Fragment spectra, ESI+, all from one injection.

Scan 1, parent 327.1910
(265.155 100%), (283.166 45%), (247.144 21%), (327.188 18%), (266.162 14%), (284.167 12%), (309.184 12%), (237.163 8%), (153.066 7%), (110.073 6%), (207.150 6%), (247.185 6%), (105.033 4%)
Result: Ion formula probably C16H27N2O5+. Confidence 0.55. Retention 2.9 min.
Chance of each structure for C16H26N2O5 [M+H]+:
COC(=O)CCCC(O)C(O)C=Cc1nc(C)n(C)c1C(C)O (0.16)
not listed (0.84)
Assigned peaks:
327.188 = C16H27N2O5+ (precursor)
283.166 = C14H23N2O4+ (loss of C2H4O)
266.162 = C14H22N2O3+•
265.155 = C14H21N2O3+ (loss of C2H6O2)
247.144 = C14H19N2O2+ (loss of C2H8O3)
207.150 = C12H19N2O+ (loss of C4H8O4)
153.066 = C7H9N2O2+ (loss of C9H18O3)
105.033 = C7H5O+

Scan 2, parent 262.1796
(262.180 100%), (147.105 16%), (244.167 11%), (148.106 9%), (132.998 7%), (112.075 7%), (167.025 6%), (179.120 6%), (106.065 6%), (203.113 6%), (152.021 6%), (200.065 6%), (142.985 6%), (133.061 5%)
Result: Ion formula probably C16H24NO2+. Retention 3.0 min.

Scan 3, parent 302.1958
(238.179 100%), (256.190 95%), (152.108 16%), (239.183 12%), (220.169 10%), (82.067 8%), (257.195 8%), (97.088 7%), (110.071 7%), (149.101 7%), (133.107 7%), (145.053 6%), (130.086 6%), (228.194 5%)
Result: Likely formula C15H27NO5 ([M+H]+, ion C15H28NO5+). Class: Carboxylic acids and derivatives. Confidence 0.75. Retention 3.0 min.
Assigned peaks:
238.179 = C14H24NO2+ (loss of CH2O2 + H2O)
220.169 = C14H22NO+ (loss of CH6O4)
152.108 = C9H14NO+ (loss of C6H14O4)
130.086 = C6H12NO2+ (loss of C9H16O3)

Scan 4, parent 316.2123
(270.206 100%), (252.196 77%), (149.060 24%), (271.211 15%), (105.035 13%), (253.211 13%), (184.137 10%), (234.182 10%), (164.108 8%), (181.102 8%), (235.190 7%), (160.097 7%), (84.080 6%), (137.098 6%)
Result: Ion formula probably C16H30NO5+. Confidence 0.56. Retention 3.3 min.
Assigned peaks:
270.206 = C15H28NO3+ (loss of CH2O2)
252.196 = C15H26NO2+ (loss of CH2O2 + H2O)
235.190 = C12H27O4+ (loss of C4H3NO)
164.108 = C10H14NO+ (loss of C6H16O4)
160.097 = C7H14NO3+ (loss of C9H16O2)
149.060 = C9H9O2+ (loss of C7H21NO3)
84.080 = C5H10N+

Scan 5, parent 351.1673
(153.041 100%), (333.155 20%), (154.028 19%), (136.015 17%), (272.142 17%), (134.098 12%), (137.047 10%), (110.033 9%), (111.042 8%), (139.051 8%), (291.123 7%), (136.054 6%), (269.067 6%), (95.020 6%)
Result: Ion formula probably C19H24N2NaO3+. This ion alone may not settle the call. Confidence 0.86. Retention 3.5 min.
Assigned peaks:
153.041 = C7H7NO3+•
137.047 = C7H7NO2+•
136.015 = C7H4O3+•
111.042 = C4H8NaO2+

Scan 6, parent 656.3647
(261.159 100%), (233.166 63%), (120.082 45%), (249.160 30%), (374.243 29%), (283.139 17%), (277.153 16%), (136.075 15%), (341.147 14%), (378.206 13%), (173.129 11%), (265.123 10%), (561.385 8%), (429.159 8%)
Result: Ion formula probably C34H50N5O8+. Confidence 0.83. Retention 3.8 min.
Chance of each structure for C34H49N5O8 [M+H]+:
CCC(C)C(NC(=O)C(CCCCN)NC(=O)c1cc(O)ccc1O)C(=O)NC(Cc1ccccc1)C(=O)NC(CC(C)C)C(=O)O (0.11)
CCC(C)C(NC(=O)C(Cc1ccccc1)NC(=O)C(NC(=O)C(CCCCN)NC(=O)c1cc(O)ccc1O)C(C)CC)C(=O)O (0.07)
CC(C)CC(N)C(=O)NC(Cc1ccccc1)C(=O)NC(CC(C)C)C(=O)NC(C(=O)NC(Cc1ccc(O)cc1)C(=O)O)C(C)O (in silico) (0.04)
not listed (0.78)
Assigned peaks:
378.206 = C24H28NO3+
374.243 = C21H32N3O3+
265.123 = C18H17O2+
261.159 = C15H21N2O2+
249.160 = C14H21N2O2+
233.166 = C14H21N2O+
173.129 = C8H17N2O2+
136.075 = C8H10NO+

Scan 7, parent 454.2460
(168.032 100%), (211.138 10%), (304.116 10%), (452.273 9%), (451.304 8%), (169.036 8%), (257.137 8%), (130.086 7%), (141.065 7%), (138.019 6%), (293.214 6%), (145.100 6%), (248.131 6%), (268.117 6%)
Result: Fragments with one fitting formula: 130.086 C6H12NO2+. Retention 4.3 min.

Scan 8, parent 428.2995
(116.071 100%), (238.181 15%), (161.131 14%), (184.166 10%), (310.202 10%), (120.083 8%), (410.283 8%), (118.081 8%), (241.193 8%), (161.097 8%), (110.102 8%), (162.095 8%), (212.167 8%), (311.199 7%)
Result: Ion formula probably C23H42NO6+. Confidence 0.54. Retention 4.3 min.
Assigned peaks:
310.202 = C17H28NO4+ (loss of C6H14O2)
161.097 = C11H13O+
116.071 = C5H10NO2+

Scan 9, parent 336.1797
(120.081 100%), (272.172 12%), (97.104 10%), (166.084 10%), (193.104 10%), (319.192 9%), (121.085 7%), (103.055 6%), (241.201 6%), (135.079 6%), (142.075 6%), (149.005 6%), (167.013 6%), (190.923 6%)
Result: Ion formula probably C18H26NO5+. Confidence 0.56. Retention 4.3 min.
Chance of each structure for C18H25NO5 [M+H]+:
9-[[(1S)-1-carboxy-2-phenylethyl]amino]-9-oxononanoic acid, O=C(O)CCCCCCCC(=O)NC(Cc1ccccc1)C(=O)O (in silico) (0.12)
not listed (0.88)
Assigned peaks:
120.081 = C8H10N+

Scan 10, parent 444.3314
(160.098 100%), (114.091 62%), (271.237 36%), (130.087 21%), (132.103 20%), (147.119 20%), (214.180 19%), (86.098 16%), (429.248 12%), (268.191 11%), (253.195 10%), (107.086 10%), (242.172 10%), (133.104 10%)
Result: Ion formula probably C24H46NO6+. A better scan would help confirm this. Confidence 0.77. Retention 4.4 min.
Assigned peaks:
268.191 = C15H26NO3+ (loss of C9H20O3)
214.180 = C12H24NO2+
160.098 = C7H14NO3+
130.087 = C6H12NO2+
114.091 = C6H12NO+
107.086 = C8H11+

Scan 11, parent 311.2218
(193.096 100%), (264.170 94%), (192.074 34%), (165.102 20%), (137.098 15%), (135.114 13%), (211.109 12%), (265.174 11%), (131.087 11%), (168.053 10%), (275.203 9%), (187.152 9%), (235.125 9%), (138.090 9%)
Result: Not annotated. Retention 4.8 min.

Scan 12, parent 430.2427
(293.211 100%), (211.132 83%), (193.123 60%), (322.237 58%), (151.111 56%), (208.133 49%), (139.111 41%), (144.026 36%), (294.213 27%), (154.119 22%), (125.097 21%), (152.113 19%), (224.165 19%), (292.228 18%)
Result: No annotation. Retention 4.9 min.

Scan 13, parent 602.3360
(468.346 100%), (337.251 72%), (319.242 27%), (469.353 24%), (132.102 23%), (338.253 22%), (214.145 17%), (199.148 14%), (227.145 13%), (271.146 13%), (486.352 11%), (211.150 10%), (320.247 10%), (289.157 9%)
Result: Likely formula C30H51NO9S ([M+H]+, ion C30H52NO9S+). Confidence 0.85. Retention 5.0 min.
Assigned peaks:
469.353 = C27H49O6+ (loss of C3H3NO3S)
468.346 = C27H48O6+•
319.242 = C24H31+
199.148 = C15H19+
132.102 = C6H14NO2+

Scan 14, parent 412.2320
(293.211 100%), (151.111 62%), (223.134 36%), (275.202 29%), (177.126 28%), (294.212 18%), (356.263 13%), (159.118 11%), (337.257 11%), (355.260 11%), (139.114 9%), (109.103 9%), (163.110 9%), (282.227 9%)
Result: Ion formula probably C21H34NO7+. Confidence 0.77. Retention 5.0 min.
Assigned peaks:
293.211 = C18H29O3+ (loss of C3H5NO4)
223.134 = C13H19O3+ (loss of C8H15NO4)
177.126 = C12H17O+
151.111 = C10H15O+

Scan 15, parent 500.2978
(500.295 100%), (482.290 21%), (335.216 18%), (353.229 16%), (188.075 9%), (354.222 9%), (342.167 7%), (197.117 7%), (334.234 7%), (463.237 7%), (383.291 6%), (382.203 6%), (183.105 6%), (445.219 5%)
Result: Ion formula probably C27H43NNaO6+. Retention 5.1 min.

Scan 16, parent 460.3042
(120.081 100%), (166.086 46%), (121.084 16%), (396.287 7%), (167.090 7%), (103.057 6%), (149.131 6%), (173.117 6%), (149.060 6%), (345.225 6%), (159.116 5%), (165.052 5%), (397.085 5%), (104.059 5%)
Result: Likely formula C27H41NO5 ([M+H]+, ion C27H42NO5+). Confidence 0.78. Retention 6.2 min.
Assigned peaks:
173.117 = C9H17O3+
166.086 = C9H12NO2+
159.116 = C12H15+
149.060 = C9H9O2+
120.081 = C8H10N+

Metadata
Organism or sample type: Mus musculus
MS platform: impact
Sample: health: healthy; extract: methanol-water (1:1); method: C18 RP-UHPLC, Bruker Maxis Impact, positive ESI; material: caecum tissue
Project: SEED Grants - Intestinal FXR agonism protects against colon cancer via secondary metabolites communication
